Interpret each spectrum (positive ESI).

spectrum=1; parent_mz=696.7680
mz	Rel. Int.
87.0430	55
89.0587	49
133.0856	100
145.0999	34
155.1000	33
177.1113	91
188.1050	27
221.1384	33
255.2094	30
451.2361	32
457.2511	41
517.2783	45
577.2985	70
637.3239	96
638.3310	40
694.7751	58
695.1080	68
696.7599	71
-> Low-mass fragments fit 89.0587 C4H9O2+, 87.0430 C4H7O2+. Often a marker: 89.0587 (polyethylene glycol unit); isomers are possible. No formula scored well. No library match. Elutes at 365 s.

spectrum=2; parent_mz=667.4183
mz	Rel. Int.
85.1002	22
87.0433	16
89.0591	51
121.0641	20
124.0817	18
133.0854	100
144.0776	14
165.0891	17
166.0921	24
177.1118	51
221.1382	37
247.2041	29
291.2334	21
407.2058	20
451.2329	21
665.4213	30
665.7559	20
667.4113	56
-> Low-mass fragments fit 89.0591 C4H9O2+, 87.0433 C4H7O2+, 85.1002 C6H13+. Often a marker: 89.0591 (polyethylene glycol unit); isomers are possible. No formula scored well. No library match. Elutes at 367 s.

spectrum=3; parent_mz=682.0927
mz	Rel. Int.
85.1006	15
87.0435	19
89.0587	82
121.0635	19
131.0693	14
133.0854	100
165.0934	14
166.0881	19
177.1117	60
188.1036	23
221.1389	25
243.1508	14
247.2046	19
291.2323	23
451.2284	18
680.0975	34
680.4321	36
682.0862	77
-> Low-mass fragments fit 89.0587 C4H9O2+, 87.0435 C4H7O2+, 85.1006 C6H13+. Often a marker: 89.0587 (polyethylene glycol unit); isomers are possible. No formula scored well. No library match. Elutes at 367 s.

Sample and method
Source: Homo sapiens
Instrument: maXis impact HD
Extract: 90% ethanol-water
Material: stool (fecal swab)
Method: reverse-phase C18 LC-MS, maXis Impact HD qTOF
Data set: American Gut Phase 1 - Metabolomics
Accession: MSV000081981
